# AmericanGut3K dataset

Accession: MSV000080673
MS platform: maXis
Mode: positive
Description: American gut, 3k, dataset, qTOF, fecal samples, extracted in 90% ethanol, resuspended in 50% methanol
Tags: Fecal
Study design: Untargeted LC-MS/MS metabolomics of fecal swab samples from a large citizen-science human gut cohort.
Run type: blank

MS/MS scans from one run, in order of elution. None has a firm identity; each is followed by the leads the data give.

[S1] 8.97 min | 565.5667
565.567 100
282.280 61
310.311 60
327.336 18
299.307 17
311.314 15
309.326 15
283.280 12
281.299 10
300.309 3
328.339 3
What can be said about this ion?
[M+H]+ of C36H72N2O2; probably N-[2-(hexadecanoylamino)ethyl]octadecanamide, CCCCCCCCCCCCCCCCCC(=O)NCCNC(=O)CCCCCCCCCCCCCCC or a near isomer. Likely class: Fatty Acyls.
Candidates for C36H72N2O2 [M+H]+, with the chance of each: N-[2-(hexadecanoylamino)ethyl]octadecanamide, CCCCCCCCCCCCCCCCCC(=O)NCCNC(=O)CCCCCCCCCCCCCCC 0.73 | none of these 0.27
Annotated peaks: 282.280 C18H36NO+ | 299.307 C18H39N2O+ | 309.326 C20H41N2+ | 310.311 C20H40NO+ | 327.336 C20H43N2O+ | 565.567 precursor

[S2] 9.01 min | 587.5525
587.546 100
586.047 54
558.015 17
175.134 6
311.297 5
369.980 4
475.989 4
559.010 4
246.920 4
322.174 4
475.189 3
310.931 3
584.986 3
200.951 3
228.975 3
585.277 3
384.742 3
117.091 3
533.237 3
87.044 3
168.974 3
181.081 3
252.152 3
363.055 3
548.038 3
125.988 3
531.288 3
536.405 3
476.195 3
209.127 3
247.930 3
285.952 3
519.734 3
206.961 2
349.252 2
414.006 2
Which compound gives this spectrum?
Tentative composition C36H72N2NaO2+. Another ion of the same compound would help confirm this.

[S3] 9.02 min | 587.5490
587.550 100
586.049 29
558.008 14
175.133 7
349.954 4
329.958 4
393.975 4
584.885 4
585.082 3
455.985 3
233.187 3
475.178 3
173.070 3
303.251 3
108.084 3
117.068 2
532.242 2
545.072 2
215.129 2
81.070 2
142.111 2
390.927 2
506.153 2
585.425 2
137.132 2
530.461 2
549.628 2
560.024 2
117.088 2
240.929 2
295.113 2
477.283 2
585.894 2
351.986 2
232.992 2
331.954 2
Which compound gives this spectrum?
Tentative composition C36H72N2NaO2+. Another ion of the same compound would help confirm this.

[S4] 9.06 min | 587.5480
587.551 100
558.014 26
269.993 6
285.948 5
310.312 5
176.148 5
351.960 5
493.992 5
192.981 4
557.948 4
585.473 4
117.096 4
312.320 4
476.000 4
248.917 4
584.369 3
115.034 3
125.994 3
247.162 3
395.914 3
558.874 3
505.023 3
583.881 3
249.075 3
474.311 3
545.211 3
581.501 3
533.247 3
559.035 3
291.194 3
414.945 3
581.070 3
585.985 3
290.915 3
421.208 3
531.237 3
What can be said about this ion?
Tentative composition C36H72N2NaO2+. Another ion of the same compound would help confirm this.

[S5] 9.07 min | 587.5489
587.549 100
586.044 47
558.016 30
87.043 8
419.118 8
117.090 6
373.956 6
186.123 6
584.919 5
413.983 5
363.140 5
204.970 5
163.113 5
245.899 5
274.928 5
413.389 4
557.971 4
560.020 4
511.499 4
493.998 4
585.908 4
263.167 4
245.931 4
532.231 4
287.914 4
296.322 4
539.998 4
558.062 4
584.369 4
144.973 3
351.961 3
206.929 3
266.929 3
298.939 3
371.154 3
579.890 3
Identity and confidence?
Tentative composition C36H72N2NaO2+. Another ion of the same compound would help confirm this.

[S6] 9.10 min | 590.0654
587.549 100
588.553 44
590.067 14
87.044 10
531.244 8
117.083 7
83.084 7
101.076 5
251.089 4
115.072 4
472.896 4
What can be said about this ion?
Likely inorganic or metal-containing ion. A better scan would help confirm this.

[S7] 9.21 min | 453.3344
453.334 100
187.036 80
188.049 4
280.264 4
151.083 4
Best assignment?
Composition C30H45O3+; not identified further. A better scan would help confirm this.

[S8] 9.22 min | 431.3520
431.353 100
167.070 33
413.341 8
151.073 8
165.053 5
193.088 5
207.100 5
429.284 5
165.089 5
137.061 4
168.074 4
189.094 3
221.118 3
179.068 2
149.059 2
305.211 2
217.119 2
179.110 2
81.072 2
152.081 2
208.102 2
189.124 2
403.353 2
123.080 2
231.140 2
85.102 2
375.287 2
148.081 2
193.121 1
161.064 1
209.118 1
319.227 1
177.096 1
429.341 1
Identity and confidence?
Composition C28H47O3+; not identified further. Likely class: Prenol lipids. A better scan would help confirm this.
Annotated peaks: 85.102 C6H13+ | 123.080 C8H11O+ | 149.059 C9H9O2+ | 167.070 C9H11O3+ | 193.121 C12H17O2+ | 207.100 C12H15O3+ | 209.118 C12H17O3+ | 221.118 C13H17O3+ | 305.211 C19H29O3+ | 319.227 C20H31O3+ | 375.287 C24H39O3+ loss of C4H8 | 413.341 C28H45O2+ loss of H2O | 431.353 precursor

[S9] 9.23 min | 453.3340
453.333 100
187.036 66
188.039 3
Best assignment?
Composition C30H45O3+; not identified further. A better scan would help confirm this.

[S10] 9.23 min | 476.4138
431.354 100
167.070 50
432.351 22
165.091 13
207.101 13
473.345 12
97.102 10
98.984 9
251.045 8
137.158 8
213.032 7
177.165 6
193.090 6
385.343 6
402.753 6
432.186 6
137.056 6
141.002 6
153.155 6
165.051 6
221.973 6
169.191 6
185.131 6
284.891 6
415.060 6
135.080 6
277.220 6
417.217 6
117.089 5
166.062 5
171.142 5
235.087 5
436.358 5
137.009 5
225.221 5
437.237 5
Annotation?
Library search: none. Candidate ion formulas, none certain: C27H58NO3S+, score 0.14. Mass differences fit C2H7N to 431.354. Low-mass fragments fit 135.080 C9H11O+.

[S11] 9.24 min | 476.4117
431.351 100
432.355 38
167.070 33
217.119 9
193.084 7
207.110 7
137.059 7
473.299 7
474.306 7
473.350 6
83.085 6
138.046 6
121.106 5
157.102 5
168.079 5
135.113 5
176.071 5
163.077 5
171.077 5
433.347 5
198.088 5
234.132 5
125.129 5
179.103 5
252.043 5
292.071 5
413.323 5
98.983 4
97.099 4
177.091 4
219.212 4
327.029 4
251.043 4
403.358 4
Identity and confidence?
Tentative composition C30H54NO3+. A better scan would help confirm this.
Annotated peaks: 83.085 C6H11+ | 137.059 C8H9O2+ | 167.070 C9H11O3+ | 176.071 C10H10NO2+ | 177.091 C11H13O2+ | 403.358 C27H47O2+ loss of C3H7NO | 431.351 C28H47O3+ loss of C2H7N

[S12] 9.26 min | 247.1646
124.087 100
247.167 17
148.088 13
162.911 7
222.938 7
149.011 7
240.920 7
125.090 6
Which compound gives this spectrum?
Tentative composition C12H19N6+. A better scan would help confirm this.
Annotated peaks: 124.087 C6H10N3+ | 247.167 precursor

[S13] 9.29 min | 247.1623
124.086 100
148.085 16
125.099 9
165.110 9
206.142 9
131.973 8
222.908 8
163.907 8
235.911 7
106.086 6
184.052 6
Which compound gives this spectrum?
The ion at 124.086 would be the monomer if this is a proton-bound dimer. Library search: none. Formula: undetermined. Low-mass fragments fit 124.086 C6H10N3+, 106.086 C4H12NO2+.

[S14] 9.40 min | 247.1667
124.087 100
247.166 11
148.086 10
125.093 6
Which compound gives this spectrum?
Tentative composition C12H19N6+. A better scan would help confirm this.
Annotated peaks: 124.087 C6H10N3+ | 148.086 C8H10N3+ loss of C4H9N3 | 247.166 precursor

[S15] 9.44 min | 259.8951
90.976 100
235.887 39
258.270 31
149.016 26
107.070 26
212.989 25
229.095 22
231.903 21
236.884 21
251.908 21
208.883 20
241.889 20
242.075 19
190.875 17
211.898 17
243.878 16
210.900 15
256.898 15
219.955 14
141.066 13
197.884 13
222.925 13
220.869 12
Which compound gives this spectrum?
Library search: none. Formula: undetermined.

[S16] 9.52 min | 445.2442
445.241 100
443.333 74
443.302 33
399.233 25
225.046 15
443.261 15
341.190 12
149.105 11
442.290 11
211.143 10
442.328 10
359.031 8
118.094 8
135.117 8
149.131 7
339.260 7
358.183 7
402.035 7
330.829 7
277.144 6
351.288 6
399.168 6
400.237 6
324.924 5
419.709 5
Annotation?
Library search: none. Formula: undetermined. Low-mass fragments fit 149.131 C11H17+, 135.117 C10H15+.
